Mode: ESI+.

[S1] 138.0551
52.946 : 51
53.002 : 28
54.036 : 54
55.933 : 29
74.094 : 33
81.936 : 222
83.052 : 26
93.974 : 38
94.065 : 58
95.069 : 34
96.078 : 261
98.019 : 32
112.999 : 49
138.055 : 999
Tentative composition C7H8NO2+. Retention 0.1 min.

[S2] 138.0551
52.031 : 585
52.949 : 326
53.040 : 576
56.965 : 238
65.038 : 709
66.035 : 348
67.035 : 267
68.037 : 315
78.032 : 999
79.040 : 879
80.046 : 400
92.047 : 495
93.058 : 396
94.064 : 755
[M]+ of C7H8NO2; best candidate, uncertain: Trigonelline, C[n+]1cccc(C(=O)[O-])c1. Class: Pyridines and derivatives. This scan alone may not settle the call. (p = 0.54). Retention 0.2 min.
Candidates, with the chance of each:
  54% Trigonelline, C[n+]1cccc(C(=O)[O-])c1 as [M]+
  7% Homarine, C[n+]1ccccc1C(=O)[O-] as [M+H]+
  39% not listed
Assigned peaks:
  65.038 = C5H5+ (C2H3NO2 lost)
  66.035 = C4H4N+ (C3H4O2 lost)
  78.032 = C5H4N+ (C2H4O2 lost)
  94.064 = C6H8N+ (CO2 lost)

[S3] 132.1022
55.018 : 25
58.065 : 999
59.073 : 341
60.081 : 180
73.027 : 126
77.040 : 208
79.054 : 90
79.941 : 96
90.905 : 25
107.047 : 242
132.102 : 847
Likely formula C6H13NO2 ([M+H]+, ion C6H14NO2+). (p = 0.90). Retention 0.2 min.
Candidates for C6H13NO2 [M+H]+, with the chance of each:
  56% Beta-alanine betaine, C[N+](C)(C)CCC(=O)[O-]
  44% not listed
Assigned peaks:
  58.065 = C3H8N+ (C3H6O2 lost)
  60.081 = C3H10N+ (C3H4O2 lost)
  73.027 = C3H5O2+ (C3H9N lost)
  79.054 = C6H7+ (2 H2O + NH3 lost)
  132.102 = C6H14NO2+ precursor

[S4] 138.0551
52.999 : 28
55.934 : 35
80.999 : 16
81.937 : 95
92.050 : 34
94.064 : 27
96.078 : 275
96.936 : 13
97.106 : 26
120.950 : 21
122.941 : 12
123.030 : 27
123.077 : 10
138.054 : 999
Ion formula C7H8NO2+; adduct and structure open. This scan alone may not settle the call. Retention 0.2 min.

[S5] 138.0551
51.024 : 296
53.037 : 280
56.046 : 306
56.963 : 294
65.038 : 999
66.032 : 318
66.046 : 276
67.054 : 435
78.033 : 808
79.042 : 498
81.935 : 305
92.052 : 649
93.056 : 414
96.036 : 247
[M]+ of C7H8NO2; best candidate, uncertain: Trigonelline, C[n+]1cccc(C(=O)[O-])c1. Class: Pyridines and derivatives. This scan alone may not settle the call. (p = 0.54). Retention 0.2 min.
Candidates, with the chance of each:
  54% Trigonelline, C[n+]1cccc(C(=O)[O-])c1 as [M]+
  7% Homarine, C[n+]1ccccc1C(=O)[O-] as [M+H]+
  39% not listed
Assigned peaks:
  51.024 = C4H3+ (C3H5NO2 lost)
  53.037 = C4H5+ (C3H3NO2 lost)
  65.038 = C5H5+ (C2H3NO2 lost)
  66.032 = C4H4N+ (C3H4O2 lost)
  67.054 = C5H7+ (C2HNO2 lost)
  78.033 = C5H4N+ (C2H4O2 lost)

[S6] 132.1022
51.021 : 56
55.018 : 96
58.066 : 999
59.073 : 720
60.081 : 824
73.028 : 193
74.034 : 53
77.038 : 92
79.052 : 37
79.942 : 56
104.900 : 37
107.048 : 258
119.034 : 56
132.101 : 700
Likely formula C6H13NO2 ([M+H]+, ion C6H14NO2+). (p = 0.89). Retention 0.3 min.
Candidates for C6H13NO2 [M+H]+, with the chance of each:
  55% Beta-alanine betaine, C[N+](C)(C)CCC(=O)[O-]
  45% not listed
Assigned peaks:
  51.021 = C4H3+ (C2H11NO2 lost)
  55.018 = C3H3O+ (C3H11NO lost)
  58.066 = C3H8N+ (C3H6O2 lost)
  60.081 = C3H10N+ (C3H4O2 lost)
  73.028 = C3H5O2+ (C3H9N lost)
  132.101 = C6H14NO2+ precursor

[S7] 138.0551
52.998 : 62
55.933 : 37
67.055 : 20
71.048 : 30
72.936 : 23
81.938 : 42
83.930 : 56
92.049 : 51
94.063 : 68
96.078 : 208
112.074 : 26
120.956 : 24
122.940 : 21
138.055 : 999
Tentative composition C7H8NO2+. Retention 0.3 min.

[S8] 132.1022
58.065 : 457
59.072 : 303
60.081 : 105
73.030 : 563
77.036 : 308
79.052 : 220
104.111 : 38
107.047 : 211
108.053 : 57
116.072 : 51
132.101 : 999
Likely formula C6H13NO2 ([M+H]+, ion C6H14NO2+). Retention 0.3 min.

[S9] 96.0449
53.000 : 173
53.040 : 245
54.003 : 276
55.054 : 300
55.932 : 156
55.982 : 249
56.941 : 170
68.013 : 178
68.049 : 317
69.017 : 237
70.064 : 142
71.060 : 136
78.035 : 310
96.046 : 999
Neutral losses: H2O to 78.035, CO to 68.049, C2H4 to 68.013, HNCO to 53.040. Fragments with one fitting formula: 68.049 C4H6N+, 68.013 C3H2NO+, 53.040 C4H5+. Retention 0.4 min.

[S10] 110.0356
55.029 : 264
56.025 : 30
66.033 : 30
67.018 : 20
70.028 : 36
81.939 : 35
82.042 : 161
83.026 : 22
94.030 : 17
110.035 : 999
Likely formula C4H3N3O ([M+H]+, ion C4H4N3O+). This scan alone may not settle the call. (p = 0.85). Retention 0.4 min.
Assigned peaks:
  55.029 = C2H3N2+ (C2HNO lost)
  70.028 = C3H4NO+ (CN2 lost)
  110.035 = C4H4N3O+ precursor

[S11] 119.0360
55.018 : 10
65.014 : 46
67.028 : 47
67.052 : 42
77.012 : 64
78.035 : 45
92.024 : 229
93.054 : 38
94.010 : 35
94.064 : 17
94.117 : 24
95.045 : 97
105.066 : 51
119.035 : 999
Ion formula C5H3N4+; adduct and structure open. This scan alone may not settle the call. Retention 0.4 min.

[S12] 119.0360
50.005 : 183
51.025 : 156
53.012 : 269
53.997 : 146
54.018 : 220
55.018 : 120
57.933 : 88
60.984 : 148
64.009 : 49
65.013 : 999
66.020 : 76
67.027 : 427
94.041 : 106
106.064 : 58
Ion formula C5H3N4+; adduct and structure open. This scan alone may not settle the call. Some main peaks are unassigned, so the spectrum may be mixed. Retention 0.4 min.

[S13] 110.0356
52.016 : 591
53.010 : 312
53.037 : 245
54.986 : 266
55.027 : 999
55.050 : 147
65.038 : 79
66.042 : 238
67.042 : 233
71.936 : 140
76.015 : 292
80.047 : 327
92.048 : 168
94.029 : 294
Tentative composition C4H4N3O+. This scan alone may not settle the call. Some main peaks are unassigned, so the spectrum may be mixed. Retention 0.4 min.

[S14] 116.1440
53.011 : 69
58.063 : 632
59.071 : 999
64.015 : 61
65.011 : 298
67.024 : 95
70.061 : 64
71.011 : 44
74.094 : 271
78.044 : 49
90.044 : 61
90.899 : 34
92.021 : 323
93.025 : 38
Ion formula C7H18N+; adduct and structure open. This scan alone may not settle the call. Some main peaks are unassigned, so the spectrum may be mixed. Retention 0.4 min.

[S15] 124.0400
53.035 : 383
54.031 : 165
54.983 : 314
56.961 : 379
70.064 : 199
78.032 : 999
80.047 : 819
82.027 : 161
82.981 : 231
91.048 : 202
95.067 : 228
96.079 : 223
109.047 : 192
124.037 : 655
Unassigned. Retention 0.4 min.

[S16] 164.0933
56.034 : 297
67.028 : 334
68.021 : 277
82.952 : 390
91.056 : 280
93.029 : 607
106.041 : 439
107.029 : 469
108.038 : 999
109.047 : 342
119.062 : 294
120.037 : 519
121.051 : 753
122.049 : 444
Ion formula C7H10N5+; adduct and structure open. This scan alone may not settle the call. Some main peaks are unassigned, so the spectrum may be mixed. Retention 0.4 min.

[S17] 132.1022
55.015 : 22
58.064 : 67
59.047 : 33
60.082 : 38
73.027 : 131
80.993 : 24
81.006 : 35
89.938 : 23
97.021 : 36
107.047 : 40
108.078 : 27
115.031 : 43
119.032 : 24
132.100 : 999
Fragments with one fitting formula: 73.027 C3H5O2+, 60.082 C3H10N+, 58.064 C3H8N+. Retention 0.5 min.

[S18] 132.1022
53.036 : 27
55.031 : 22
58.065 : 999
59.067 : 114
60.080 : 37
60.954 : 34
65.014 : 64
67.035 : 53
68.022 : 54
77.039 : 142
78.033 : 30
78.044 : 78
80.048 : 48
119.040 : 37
Ion formula C6H14NO2+; adduct and structure open. This scan alone may not settle the call. (p = 0.97). Retention 0.5 min.
Assigned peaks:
  58.065 = C3H8N+ (C3H6O2 lost)

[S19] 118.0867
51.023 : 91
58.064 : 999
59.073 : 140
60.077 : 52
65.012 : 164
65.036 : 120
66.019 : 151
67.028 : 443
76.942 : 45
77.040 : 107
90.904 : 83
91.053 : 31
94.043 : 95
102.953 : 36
Ion formula C5H12NO2+; adduct and structure open. This scan alone may not settle the call. (p = 0.98). Retention 0.5 min.
Assigned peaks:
  51.023 = C4H3+ (CH9NO2 lost)
  58.064 = C3H8N+ (C2H4O2 lost)

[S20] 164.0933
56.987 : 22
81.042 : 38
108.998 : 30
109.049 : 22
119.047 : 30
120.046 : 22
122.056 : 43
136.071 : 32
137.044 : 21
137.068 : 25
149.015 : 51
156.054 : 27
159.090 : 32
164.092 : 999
Ion formula C7H10N5+; adduct and structure open. This scan alone may not settle the call. Retention 0.5 min.

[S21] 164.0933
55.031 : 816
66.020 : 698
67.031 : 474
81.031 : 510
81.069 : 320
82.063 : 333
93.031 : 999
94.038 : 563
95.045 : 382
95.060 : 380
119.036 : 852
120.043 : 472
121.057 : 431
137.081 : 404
[M+H]+ of C7H9N5; best candidate, uncertain: 6-dimethylaminopurine, CN(C)c1ncnc2nc[nH]c12. (p = 0.58). Retention 0.5 min.
Candidates, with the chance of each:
  58% 6-dimethylaminopurine, CN(C)c1ncnc2nc[nH]c12 as [M+H]+
  4% 3,9-dimethyladenine, Cn1cnc2c(N)nc[n+](C)c21 as [M]+
  38% not listed
Assigned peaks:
  82.063 = C5H8N+ (C2H2N4 lost)
  95.060 = C5H7N2+ (C2H3N3 lost)
  119.036 = C5H3N4+ (C2H7N lost)
  137.081 = C6H9N4+ (HCN lost)

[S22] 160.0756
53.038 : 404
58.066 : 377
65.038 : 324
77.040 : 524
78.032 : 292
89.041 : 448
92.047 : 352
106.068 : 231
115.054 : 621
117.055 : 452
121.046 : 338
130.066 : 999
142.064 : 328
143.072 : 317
Likely formula C10H9NO ([M+H]+, ion C10H10NO+). (p = 0.72). Retention 0.5 min.
Candidates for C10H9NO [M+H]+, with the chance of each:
  25% 8-Hydroxyquinaldine, Cc1ccc2cccc(O)c2n1
  4% quinolin-4-ylmethanol, OCc1ccnc2ccccc12
  3% 6H-quinolizine-2-carbaldehyde, O=CC1=CC2=CC=CCN2C=C1
  68% not listed
Assigned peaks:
  53.038 = C4H5+
  65.038 = C5H5+ (C5H5NO lost)
  78.032 = C5H4N+ (C5H6O lost)
  115.054 = C9H7+ (CH3NO lost)
  130.066 = C9H8N+ (CH2O lost)
  142.064 = C10H8N+ (H2O lost)

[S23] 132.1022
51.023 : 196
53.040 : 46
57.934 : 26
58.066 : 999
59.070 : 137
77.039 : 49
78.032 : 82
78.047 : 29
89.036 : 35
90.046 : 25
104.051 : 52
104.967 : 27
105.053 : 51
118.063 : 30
Ion formula C6H14NO2+; adduct and structure open. This scan alone may not settle the call. (p = 0.97). Retention 0.6 min.
Assigned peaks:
  51.023 = C4H3+ (C2H11NO2 lost)
  53.040 = C4H5+ (C2H9NO2 lost)
  58.066 = C3H8N+ (C3H6O2 lost)

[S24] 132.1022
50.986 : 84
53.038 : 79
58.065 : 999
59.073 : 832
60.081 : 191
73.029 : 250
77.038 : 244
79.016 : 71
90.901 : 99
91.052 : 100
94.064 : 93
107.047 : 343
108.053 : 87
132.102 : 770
Ion formula C6H14NO2+; adduct and structure open. This scan alone may not settle the call. (p = 0.97). Retention 0.6 min.
Candidates, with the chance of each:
  16% (2-hydroxy-3-oxopropyl)-trimethylazanium, C[N+](C)(C)CC(O)C=O as [M]+
  7% Beta-alanine betaine, C[N+](C)(C)CCC(=O)[O-] as [M+H]+
  77% not listed
Assigned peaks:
  53.038 = C4H5+ (C2H9NO2 lost)
  58.065 = C3H8N+ (C3H6O2 lost)
  60.081 = C3H10N+ (C3H4O2 lost)
  73.029 = C3H5O2+ (C3H9N lost)
  132.102 = C6H14NO2+ precursor

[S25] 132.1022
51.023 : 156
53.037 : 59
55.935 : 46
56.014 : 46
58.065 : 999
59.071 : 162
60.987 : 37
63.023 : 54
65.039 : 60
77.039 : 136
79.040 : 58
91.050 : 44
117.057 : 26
Likely formula C6H13NO2 ([M+H]+, ion C6H14NO2+). (p = 0.72). Retention 0.6 min.
Candidates, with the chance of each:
  29% Alanine betaine, CC(C(=O)[O-])[N+](C)(C)C as [M+H]+
  7% (2-methoxy-2-oxoethyl)-trimethylazanium, COC(=O)C[N+](C)(C)C as [M]+
  4% Beta-alanine betaine, C[N+](C)(C)CCC(=O)[O-] as [M+H]+
  4% (3-hydroxy-2-oxopropyl)-trimethylazanium, C[N+](C)(C)CC(=O)CO as [M]+
  56% not listed
Assigned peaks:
  51.023 = C4H3+ (C2H11NO2 lost)
  53.037 = C4H5+ (C2H9NO2 lost)
  56.014 = C2H2NO+ (C4H12O lost)
  58.065 = C3H8N+ (C3H6O2 lost)
  63.023 = C5H3+ (CH11NO2 lost)
  65.039 = C5H5+ (CH9NO2 lost)

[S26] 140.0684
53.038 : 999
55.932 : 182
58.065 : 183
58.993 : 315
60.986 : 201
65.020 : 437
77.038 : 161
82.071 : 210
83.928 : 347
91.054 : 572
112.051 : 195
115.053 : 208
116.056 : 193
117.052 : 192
Tentative composition C5H11NNaO2+. Another ion of the same compound would help confirm this. Some main peaks are unassigned, so the spectrum may be mixed. Retention 0.7 min.

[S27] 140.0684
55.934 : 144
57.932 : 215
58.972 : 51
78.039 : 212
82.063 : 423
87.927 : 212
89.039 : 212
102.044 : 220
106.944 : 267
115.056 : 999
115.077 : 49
Tentative composition C5H11NNaO2+. This scan alone may not settle the call. Some main peaks are unassigned, so the spectrum may be mixed. Retention 0.7 min.

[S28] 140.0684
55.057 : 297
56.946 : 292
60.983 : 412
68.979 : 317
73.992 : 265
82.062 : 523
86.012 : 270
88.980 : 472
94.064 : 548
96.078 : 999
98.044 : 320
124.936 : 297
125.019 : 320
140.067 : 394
Tentative composition C5H11NNaO2+. This scan alone may not settle the call. Some main peaks are unassigned, so the spectrum may be mixed. Retention 0.8 min.

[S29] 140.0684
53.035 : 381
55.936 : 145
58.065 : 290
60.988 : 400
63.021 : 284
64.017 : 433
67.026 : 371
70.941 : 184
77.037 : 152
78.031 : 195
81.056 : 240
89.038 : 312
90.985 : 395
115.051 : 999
Tentative composition C5H11NNaO2+. Another ion of the same compound would help confirm this. Some main peaks are unassigned, so the spectrum may be mixed. Retention 0.8 min.

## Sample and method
Species: Antarctic bacteria
Mass spectrometer: Agilent QTOF
Treatment: untreated control
Medium: ISP2
Data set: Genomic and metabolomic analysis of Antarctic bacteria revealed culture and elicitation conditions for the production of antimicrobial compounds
Keywords: Metabolome, Antarctic, Bacteria
Repository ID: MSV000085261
